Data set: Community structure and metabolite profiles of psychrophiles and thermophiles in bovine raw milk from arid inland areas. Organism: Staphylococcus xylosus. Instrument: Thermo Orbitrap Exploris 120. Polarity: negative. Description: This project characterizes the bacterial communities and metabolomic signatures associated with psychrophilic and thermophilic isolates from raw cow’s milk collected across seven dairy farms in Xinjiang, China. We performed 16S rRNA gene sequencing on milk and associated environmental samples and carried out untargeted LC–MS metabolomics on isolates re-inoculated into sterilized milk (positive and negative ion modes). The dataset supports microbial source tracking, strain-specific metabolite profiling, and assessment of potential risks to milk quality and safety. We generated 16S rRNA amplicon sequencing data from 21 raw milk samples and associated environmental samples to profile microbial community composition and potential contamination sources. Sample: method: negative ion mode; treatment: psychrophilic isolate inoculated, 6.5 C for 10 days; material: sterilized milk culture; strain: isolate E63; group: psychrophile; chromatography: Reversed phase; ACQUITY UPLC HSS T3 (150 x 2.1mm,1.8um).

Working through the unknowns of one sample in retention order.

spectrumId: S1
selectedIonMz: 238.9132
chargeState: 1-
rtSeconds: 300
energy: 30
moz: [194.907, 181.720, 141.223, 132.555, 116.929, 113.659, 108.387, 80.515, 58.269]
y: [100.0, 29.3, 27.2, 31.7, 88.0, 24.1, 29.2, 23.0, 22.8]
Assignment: Reads as inorganic or metal-containing ion. This scan alone may not settle the call. (p = 0.78)

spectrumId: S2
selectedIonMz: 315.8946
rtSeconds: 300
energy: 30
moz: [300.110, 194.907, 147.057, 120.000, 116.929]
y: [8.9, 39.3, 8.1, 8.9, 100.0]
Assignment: Reads as inorganic or metal-containing ion. (p = 0.65)

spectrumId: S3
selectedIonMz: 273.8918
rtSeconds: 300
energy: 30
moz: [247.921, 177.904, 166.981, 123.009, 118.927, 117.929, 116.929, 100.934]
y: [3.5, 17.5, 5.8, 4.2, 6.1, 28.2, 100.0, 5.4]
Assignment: Reads as inorganic or metal-containing ion. (p = 0.80) The spectrum may be mixed.

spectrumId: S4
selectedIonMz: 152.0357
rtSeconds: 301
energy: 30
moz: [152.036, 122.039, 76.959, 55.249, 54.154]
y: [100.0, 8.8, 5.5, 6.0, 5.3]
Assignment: The ion is C7H6NO3-. This scan alone may not settle the call.

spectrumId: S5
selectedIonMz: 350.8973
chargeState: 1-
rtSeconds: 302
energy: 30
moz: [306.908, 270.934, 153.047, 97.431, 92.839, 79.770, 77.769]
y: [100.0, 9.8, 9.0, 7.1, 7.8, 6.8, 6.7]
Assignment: The ion is C13H5Cl4O3-. The selected precursor is its M+2 isotope peak.

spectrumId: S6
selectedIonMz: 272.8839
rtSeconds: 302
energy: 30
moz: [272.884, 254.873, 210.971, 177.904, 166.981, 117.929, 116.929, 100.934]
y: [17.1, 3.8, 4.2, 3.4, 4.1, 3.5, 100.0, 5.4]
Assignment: Reads as inorganic or metal-containing ion. (p = 0.80)

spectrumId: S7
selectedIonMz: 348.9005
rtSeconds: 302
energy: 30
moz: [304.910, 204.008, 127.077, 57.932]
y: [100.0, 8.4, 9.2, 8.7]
annotation: ["C12H5Cl4O-", null, null, null]
Assignment: Likely formula C13H6Cl4O3 ([M-H]-, ion C13H5Cl4O3-). (p = 0.78).
Ranked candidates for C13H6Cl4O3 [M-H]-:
- 0.28 4,5-dichloro-2-(3,4-dichlorophenoxy)benzoic acid, O=C(O)c1cc(Cl)c(Cl)cc1Oc1ccc(Cl)c(Cl)c1
- 0.03 2-chloro-4-(2,4,5-trichlorophenoxy)benzoic acid, O=C(O)c1ccc(Oc2cc(Cl)c(Cl)cc2Cl)cc1Cl
- 0.69 none of these

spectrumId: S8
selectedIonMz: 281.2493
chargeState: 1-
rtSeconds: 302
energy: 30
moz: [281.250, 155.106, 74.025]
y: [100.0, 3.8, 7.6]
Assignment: The ion is C18H33O2-. This scan alone may not settle the call.

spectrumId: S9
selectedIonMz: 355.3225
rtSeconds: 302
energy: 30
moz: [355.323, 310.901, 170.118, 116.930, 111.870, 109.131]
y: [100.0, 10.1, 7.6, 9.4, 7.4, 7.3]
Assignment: Tentative composition C22H43O3-.

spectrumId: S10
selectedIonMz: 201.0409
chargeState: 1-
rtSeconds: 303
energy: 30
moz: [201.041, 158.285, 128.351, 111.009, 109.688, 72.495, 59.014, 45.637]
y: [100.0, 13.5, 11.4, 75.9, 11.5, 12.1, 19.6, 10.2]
annotation: ["precursor", null, null, "C5H3O3-", null, null, "C2H3O2-", null]
Assignment: The ion is C8H9O6-. (p = 0.99).
Ranked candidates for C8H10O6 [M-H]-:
- 0.17 3-ethoxycarbonylpent-2-enedioic acid, CCOC(=O)C(=CC(=O)O)CC(=O)O
- 0.83 none of these

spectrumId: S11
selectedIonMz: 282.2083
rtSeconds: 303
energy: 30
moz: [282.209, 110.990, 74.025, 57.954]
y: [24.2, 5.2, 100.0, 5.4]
annotation: ["precursor", null, "C2H4NO2-", null]
Assignment: Likely formula C16H29NO3 ([M-H]-, ion C16H28NO3-). Class: Carboxylic acids and derivatives. (p = 0.79)

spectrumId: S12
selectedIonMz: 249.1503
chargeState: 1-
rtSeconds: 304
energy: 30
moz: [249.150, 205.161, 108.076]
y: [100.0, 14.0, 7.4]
annotation: ["precursor", "C14H21O-", null]
Assignment: The ion is C15H21O3-. This scan alone may not settle the call. (p = 0.96).
Ranked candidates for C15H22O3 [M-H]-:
- 0.14 3,5-Di-Tert-Butyl-4-Hydroxybenzoic Acid, CC(C)(C)c1cc(C(=O)O)cc(C(C)(C)C)c1O
- 0.86 none of these

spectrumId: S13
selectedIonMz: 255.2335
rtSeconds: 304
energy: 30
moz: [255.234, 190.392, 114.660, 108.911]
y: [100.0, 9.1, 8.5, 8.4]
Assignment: The ion is C16H31O2-. This scan alone may not settle the call. The spectrum may be mixed.

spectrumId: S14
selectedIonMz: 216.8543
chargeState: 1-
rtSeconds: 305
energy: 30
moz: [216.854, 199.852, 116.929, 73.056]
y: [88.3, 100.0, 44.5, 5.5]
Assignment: Reads as inorganic or metal-containing ion. This scan alone may not settle the call. (p = 0.78)

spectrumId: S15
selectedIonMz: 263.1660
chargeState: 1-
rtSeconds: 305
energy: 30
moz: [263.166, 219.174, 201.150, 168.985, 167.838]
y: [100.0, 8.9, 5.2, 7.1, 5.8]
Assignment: Tentative composition C16H23O3-.

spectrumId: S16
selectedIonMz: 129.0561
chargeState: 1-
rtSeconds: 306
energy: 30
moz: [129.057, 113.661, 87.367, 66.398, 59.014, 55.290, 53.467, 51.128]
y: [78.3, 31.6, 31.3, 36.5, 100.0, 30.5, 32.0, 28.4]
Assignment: The ion is C6H9O3-. This scan alone may not settle the call.

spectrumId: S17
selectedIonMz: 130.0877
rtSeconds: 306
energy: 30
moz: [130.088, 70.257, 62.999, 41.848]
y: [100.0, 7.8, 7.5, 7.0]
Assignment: The ion is C6H12NO2-. This scan alone may not settle the call.

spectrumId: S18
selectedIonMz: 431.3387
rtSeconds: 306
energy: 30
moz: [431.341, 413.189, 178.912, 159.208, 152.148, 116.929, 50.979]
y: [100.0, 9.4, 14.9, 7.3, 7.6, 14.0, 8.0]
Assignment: Tentative composition C24H47O6-. This scan alone may not settle the call.

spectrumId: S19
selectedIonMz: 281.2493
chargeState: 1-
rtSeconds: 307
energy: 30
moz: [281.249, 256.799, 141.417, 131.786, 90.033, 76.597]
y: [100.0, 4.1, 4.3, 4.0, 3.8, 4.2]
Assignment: The ion is C18H33O2-. This scan alone may not settle the call.

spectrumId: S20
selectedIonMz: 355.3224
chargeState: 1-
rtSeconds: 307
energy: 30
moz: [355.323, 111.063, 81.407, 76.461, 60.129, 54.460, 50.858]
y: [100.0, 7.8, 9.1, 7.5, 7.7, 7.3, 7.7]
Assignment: Tentative composition C22H43O3-. This scan alone may not settle the call.

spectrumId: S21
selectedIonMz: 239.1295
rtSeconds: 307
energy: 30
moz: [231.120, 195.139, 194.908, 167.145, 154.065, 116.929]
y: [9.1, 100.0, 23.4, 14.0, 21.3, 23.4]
annotation: [null, "C12H19O2-", null, "C11H19O-", null, null]
Assignment: Likely formula C13H20O4 ([M-H]-, ion C13H19O4-). This scan alone may not settle the call. (p = 0.74)

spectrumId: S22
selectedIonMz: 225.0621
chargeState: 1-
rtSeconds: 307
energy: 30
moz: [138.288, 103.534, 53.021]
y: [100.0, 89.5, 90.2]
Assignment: The ion is C7H13O8-. This scan alone may not settle the call. Some main peaks are unassigned, so the spectrum may be mixed.

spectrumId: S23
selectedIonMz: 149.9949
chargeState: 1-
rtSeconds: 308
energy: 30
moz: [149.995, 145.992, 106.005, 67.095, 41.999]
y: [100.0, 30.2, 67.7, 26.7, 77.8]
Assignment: Tentative composition C5N3O3-.

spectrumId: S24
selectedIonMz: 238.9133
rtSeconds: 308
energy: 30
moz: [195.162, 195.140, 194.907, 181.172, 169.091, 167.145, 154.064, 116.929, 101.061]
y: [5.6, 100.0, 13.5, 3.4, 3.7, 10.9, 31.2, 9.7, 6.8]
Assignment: Reads as inorganic or metal-containing ion. This scan alone may not settle the call. (p = 0.78) The spectrum may be mixed.

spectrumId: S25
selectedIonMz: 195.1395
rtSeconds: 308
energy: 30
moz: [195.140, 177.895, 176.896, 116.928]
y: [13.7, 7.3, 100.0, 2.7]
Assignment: The ion is C12H19O2-. Possibly formed in the source. The spectrum may be mixed.

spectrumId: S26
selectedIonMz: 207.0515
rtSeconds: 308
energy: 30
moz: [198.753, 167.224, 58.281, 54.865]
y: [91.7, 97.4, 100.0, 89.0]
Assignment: The ion is C7H11O7-. This scan alone may not settle the call. Some main peaks are unassigned, so the spectrum may be mixed.

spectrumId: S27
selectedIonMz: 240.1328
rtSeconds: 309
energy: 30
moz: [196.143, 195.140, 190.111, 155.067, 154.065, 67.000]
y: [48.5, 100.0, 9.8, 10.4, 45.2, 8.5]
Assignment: Likely formula C13H20O4 ([M-H]-, ion C13H19O4-). The selected precursor is its M+1 isotope peak. (p = 0.74)

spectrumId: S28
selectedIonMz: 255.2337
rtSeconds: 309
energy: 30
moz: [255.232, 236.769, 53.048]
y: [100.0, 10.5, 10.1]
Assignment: The ion is C16H31O2-. This scan alone may not settle the call. The spectrum may be mixed.

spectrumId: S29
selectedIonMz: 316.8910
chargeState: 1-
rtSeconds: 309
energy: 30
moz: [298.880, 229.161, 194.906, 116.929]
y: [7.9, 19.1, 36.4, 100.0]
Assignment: Reads as inorganic or metal-containing ion. (p = 0.80)

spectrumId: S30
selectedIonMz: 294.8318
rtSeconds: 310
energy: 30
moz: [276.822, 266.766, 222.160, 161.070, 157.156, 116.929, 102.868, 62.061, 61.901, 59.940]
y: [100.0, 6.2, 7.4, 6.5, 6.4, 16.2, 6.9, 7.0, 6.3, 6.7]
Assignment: Reads as inorganic or metal-containing ion. (p = 0.80)

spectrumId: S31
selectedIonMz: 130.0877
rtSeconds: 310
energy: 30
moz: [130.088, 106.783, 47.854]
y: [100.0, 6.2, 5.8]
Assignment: The ion is C6H12NO2-. This scan alone may not settle the call.

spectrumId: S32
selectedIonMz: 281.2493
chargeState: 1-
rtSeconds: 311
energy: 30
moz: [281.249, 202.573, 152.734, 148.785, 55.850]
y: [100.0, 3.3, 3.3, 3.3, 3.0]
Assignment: The ion is C18H33O2-. This scan alone may not settle the call.

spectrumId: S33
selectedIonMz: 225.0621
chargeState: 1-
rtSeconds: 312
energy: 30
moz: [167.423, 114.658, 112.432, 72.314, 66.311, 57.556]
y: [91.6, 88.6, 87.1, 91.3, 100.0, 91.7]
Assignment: The ion is C7H13O8-. This scan alone may not settle the call. Some main peaks are unassigned, so the spectrum may be mixed.

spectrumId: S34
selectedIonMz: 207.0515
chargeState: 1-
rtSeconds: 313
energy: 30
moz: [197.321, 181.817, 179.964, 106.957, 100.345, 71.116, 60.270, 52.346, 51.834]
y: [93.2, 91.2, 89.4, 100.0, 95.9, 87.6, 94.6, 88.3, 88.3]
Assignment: Tentative composition C7H11O7-. Some main peaks are unassigned, so the spectrum may be mixed.
